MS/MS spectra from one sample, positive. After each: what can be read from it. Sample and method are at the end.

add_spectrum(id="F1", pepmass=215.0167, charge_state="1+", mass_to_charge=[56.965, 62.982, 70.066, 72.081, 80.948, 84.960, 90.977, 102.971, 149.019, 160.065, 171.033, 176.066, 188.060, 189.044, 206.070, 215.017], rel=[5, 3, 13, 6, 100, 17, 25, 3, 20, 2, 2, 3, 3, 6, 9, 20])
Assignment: Likely inorganic or metal-containing ion. Retention time: 22 s.

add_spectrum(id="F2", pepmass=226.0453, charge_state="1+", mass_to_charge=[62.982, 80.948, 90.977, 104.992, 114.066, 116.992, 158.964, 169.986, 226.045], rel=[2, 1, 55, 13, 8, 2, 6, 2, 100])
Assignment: Likely inorganic or metal-containing ion. Retention time: 22 s.

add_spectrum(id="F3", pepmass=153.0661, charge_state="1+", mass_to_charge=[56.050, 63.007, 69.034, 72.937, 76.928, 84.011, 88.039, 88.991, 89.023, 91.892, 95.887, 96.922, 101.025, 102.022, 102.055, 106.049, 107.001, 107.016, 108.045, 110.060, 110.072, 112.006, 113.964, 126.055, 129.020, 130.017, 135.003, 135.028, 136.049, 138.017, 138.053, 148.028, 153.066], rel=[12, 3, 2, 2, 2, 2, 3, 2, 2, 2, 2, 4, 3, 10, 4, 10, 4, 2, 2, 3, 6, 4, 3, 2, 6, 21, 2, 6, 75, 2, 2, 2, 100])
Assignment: Likely formula C7H8N2O2 ([M+H]+, ion C7H9N2O2+). Retention time: 18 s.

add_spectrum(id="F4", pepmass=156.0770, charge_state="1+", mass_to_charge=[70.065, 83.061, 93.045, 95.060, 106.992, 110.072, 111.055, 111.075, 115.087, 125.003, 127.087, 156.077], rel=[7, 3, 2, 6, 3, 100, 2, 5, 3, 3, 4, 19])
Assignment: Likely histidine, NC(Cc1c[nH]cn1)C(=O)O (C6H9N3O2, [M+H]+). Class: Carboxylic acids and derivatives. Retention time: 25 s.
Chance of each structure for C6H9N3O2 [M+H]+: 0.77 histidine, NC(Cc1c[nH]cn1)C(=O)O; 0.23 something else
Fragment ions: 70.065 C4H8N+; 95.060 C5H7N2+; 110.072 C5H8N3+ histidine immonium; 156.077 C6H10N3O2+ precursor

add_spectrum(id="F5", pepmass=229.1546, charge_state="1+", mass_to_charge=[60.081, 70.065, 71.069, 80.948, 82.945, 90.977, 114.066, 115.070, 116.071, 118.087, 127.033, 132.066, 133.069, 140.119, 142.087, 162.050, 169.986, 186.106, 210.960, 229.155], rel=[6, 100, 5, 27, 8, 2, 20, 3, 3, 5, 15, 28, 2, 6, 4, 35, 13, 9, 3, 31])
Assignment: Ion formula probably C11H21N2O3+. This scan alone may not settle the call. Retention time: 18 s.
Fragment ions: 60.081 C3H10N+; 70.065 C4H8N+; 118.087 C5H12NO2+; 132.066 C5H10NO3+; 142.087 C7H12NO2+; 229.155 C11H21N2O3+ precursor

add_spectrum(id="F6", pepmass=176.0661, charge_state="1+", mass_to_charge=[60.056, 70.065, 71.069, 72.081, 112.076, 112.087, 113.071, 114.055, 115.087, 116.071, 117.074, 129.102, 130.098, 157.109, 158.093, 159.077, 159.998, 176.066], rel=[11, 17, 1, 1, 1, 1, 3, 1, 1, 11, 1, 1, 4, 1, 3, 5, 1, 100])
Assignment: Small ions: 113.071 C5H9N2O+. Retention time: 22 s.

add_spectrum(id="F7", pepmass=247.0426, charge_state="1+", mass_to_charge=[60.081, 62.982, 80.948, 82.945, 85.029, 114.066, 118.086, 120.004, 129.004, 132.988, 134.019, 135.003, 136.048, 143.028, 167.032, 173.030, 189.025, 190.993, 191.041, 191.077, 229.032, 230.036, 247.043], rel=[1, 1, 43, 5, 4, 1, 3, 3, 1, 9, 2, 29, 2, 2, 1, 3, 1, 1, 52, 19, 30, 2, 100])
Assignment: Ion formula probably C7H12NaO8+. This spectrum alone may not be enough to confirm it. Much of the strong signal is not assigned to this ion. Retention time: 17 s.

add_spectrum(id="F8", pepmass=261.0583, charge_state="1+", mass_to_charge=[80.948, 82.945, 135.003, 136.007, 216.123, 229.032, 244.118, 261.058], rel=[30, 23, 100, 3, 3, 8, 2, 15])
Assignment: Ion formula probably C8H14NaO8+. Much of the strong signal is not assigned to this ion. Retention time: 18 s.

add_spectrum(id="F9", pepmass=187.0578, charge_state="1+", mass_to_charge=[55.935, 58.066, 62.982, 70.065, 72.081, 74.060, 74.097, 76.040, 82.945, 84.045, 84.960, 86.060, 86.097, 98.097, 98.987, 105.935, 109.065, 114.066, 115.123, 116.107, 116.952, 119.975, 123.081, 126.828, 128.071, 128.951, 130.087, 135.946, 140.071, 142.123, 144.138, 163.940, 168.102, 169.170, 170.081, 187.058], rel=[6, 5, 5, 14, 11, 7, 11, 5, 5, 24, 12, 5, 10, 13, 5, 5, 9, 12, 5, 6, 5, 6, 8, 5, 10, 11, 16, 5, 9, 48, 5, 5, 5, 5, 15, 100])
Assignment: Small ions: 114.066 C4H8N3O+, 84.045 C4H6NO+, 76.040 C2H6NO2+. Retention time: 24 s.

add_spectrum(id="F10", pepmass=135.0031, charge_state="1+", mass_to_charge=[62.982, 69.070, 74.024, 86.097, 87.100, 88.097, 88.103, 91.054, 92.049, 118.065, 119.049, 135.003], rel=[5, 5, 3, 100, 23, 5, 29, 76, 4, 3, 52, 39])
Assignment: No confident match or formula. Retention time: 21 s.

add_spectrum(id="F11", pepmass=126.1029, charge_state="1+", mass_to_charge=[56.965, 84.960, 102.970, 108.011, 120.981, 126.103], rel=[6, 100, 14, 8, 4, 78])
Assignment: Ion formula probably C6H12N3+. This spectrum alone may not be enough to confirm it. Much of the strong signal is not assigned to this ion. Retention time: 17 s.

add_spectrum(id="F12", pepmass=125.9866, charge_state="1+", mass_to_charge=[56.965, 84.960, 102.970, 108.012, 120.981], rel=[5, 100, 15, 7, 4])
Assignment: Probably not a sample metabolite as such: calcium adduct ion, CaC3H4NO2+. Retention time: 19 s.

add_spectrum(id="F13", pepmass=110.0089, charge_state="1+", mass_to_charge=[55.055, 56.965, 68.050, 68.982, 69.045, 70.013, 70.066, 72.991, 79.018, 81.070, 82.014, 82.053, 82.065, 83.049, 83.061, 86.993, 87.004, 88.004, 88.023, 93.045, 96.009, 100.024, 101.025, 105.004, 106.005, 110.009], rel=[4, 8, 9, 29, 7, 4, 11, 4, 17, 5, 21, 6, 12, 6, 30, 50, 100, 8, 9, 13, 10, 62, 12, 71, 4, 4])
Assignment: Probably not a sample metabolite as such: magnesium adduct ion, MgC3H4NO2+. Retention time: 24 s.

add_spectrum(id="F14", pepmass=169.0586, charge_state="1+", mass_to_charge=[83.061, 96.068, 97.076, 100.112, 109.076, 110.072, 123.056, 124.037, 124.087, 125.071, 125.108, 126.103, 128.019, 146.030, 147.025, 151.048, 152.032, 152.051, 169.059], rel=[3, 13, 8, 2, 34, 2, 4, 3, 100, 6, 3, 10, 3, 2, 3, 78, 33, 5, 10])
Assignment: Composition C5H10N2NaO3+; not identified further. Much of the strong signal is not assigned to this ion. Retention time: 17 s.

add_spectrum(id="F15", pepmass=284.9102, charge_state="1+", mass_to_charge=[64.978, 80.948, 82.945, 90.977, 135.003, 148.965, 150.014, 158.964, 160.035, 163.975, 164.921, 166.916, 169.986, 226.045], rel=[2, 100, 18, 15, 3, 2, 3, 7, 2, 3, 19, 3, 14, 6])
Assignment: Likely inorganic or metal-containing ion. Retention time: 19 s.

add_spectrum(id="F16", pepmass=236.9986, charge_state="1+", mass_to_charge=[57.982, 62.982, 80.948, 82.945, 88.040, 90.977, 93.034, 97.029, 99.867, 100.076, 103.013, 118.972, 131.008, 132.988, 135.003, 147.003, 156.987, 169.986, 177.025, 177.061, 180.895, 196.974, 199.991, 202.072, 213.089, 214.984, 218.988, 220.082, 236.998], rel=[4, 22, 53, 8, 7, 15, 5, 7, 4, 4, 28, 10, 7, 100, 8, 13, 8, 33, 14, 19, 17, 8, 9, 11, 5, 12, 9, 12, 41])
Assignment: Ion formula probably C9H10KO3S+. Another ion of the same compound would help confirm this. Much of the strong signal is not assigned to this ion. Retention time: 19 s.

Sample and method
Sample origin: Homo sapiens
MS platform: Q Exactive
Material: serum
Dataset: U19 T1000 Serum Untargeted Metabolomics
Repository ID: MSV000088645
